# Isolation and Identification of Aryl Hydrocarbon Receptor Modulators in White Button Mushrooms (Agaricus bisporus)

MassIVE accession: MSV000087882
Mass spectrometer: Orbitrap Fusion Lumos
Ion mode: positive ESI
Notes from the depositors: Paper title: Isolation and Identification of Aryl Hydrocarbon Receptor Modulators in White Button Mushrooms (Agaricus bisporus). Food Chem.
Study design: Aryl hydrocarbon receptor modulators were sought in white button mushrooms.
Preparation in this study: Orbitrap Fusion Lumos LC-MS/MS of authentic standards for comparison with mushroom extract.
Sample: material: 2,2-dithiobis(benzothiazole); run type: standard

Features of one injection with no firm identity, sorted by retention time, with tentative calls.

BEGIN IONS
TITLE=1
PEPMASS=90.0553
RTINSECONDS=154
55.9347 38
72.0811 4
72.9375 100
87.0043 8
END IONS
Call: Best ion formula, uncertain: C3H8NO2+. Some main peaks are unassigned, so the spectrum may be mixed.

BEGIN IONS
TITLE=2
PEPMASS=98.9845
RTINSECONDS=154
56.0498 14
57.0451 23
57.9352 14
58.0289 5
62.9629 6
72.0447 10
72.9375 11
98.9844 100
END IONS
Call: Neutral losses: 2 H2O to 62.9629.

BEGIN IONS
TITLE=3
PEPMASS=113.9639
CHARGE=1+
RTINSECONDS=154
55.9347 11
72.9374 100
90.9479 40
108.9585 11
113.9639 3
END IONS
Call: Probably not a sample metabolite as such: iron adduct ion, FeC2H4NO+.

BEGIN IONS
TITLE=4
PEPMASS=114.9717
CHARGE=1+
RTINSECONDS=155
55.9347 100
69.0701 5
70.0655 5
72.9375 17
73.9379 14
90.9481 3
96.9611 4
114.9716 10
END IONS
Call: Reads as inorganic or metal-containing ion.

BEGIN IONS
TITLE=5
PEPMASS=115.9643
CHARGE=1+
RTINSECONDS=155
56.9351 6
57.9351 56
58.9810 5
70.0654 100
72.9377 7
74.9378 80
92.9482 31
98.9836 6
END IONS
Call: Probably not a sample metabolite as such: nickel adduct ion, NiC2H4NO+. This scan alone may not settle the call.

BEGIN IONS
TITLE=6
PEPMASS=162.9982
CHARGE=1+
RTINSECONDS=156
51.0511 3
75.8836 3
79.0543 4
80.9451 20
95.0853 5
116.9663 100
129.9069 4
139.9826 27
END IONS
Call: Reads as inorganic or metal-containing ion.

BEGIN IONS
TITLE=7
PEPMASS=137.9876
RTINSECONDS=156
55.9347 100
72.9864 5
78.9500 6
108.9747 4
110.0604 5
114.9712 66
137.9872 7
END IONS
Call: Reads as inorganic or metal-containing ion.

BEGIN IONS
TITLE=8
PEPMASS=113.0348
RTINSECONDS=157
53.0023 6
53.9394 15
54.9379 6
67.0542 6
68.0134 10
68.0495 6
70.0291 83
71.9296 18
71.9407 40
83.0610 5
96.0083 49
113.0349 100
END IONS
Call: Likely Uracil, O=c1cc[nH]c(=O)[nH]1 (C4H4N2O2, [M+H]+).
Ranked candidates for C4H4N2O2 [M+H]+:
0.72 Uracil, O=c1cc[nH]c(=O)[nH]1
0.04 4-iminooxazin-3-one, N=c1cco[nH]c1=O
0.24 other
Peak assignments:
53.0023: C3HO+ (loss of CH4N2O)
68.0134: C3H2NO+ (loss of CH3NO)
70.0291: C3H4NO+ (loss of HNCO)
96.0083: C4H2NO2+ (loss of NH3)
113.0349: C4H5N2O2+ (precursor)

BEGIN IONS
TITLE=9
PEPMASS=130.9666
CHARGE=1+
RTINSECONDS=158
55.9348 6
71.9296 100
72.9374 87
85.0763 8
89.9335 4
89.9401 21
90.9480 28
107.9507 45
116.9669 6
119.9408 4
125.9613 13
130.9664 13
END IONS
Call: Reads as inorganic or metal-containing ion.

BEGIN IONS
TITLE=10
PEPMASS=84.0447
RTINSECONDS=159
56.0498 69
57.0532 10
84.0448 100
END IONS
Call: Best ion formula, uncertain: C4H6NO+.
Peak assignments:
56.0498: C3H6N+ (loss of CO)
84.0448: C4H6NO+ (precursor)

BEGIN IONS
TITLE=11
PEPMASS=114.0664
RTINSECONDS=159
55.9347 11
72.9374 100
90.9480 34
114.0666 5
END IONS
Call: Best ion formula, uncertain: C4H8N3O+. This scan alone may not settle the call. Some main peaks are unassigned, so the spectrum may be mixed.

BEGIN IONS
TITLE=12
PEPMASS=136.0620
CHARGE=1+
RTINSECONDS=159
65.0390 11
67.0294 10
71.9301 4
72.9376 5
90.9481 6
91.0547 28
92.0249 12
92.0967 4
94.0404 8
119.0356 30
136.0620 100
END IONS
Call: Neutral losses: NH3 to 119.0356. Fragments with one fitting formula: 119.0356 C5H3N4+, 94.0404 C4H4N3+, 92.0249 C4H2N3+, 91.0547 C7H7+, 67.0294 C3H3N2+, 65.0390 C5H5+.

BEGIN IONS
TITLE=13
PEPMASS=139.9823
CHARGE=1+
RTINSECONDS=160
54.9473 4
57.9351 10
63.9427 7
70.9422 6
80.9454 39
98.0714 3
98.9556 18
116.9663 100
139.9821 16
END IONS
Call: Reads as inorganic or metal-containing ion.

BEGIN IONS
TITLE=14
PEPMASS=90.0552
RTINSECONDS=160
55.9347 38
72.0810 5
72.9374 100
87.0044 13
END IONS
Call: Best ion formula, uncertain: C3H8NO2+. Some main peaks are unassigned, so the spectrum may be mixed.

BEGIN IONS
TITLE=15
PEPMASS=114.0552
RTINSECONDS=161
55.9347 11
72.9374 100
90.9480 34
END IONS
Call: Best ion formula, uncertain: C5H8NO2+. Some main peaks are unassigned, so the spectrum may be mixed.

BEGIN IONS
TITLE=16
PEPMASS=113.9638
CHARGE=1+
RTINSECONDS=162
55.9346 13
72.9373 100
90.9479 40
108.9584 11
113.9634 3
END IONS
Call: Probably not a sample metabolite as such: iron adduct ion, FeC2H4NO+.

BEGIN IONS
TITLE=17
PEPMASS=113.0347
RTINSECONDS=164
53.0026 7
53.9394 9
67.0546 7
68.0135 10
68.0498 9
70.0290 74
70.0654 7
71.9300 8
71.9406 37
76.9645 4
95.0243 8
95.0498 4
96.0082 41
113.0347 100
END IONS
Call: Likely Uracil, O=c1cc[nH]c(=O)[nH]1 (C4H4N2O2, [M+H]+). Likely class: Diazines.
Ranked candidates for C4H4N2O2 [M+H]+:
0.72 Uracil, O=c1cc[nH]c(=O)[nH]1
0.04 4-iminooxazin-3-one, N=c1cco[nH]c1=O
0.24 other
Peak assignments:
53.0026: C3HO+ (loss of CH4N2O)
68.0135: C3H2NO+ (loss of CH3NO)
70.0290: C3H4NO+ (loss of HNCO)
95.0243: C4H3N2O+ (loss of H2O)
96.0082: C4H2NO2+ (loss of NH3)
113.0347: C4H5N2O2+ (precursor)

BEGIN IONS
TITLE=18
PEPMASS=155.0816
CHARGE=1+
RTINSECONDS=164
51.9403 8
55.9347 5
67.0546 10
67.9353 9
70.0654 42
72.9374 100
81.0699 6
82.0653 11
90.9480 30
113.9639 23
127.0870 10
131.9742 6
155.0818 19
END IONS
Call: Best ion formula, uncertain: C7H11N2O2+. Some main peaks are unassigned, so the spectrum may be mixed.

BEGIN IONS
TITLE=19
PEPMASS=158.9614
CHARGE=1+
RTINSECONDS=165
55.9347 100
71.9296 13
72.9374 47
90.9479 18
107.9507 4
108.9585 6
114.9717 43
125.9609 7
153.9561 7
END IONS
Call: Reads as inorganic or metal-containing ion.
